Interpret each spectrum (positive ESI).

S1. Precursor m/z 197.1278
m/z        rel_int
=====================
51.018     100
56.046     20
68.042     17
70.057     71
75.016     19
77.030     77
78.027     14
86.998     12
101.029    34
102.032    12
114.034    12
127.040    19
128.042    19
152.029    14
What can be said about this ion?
Ion formula probably C10H17N2O2+. This scan alone may not settle the call. Much of the strong signal is not assigned to this ion. tR 1.1 min.

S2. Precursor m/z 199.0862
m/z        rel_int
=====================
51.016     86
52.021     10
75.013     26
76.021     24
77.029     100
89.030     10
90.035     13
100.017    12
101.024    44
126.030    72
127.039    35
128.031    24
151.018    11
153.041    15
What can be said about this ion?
The ion is C12H11N2O+. This scan alone may not settle the call. Much of the strong signal is not assigned to this ion. tR 1.1 min.

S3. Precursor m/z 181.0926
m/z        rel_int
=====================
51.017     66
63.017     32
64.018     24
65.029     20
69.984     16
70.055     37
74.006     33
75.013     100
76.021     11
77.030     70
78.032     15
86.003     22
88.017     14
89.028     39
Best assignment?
No annotation. tR 1.1 min.

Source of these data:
Sample origin: Antarctic bacteria
Acquired on: Agilent QTOF
Medium: M2
Title: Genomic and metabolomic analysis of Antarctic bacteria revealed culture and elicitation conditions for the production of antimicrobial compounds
Tags: Metabolome, Antarctic, Bacteria
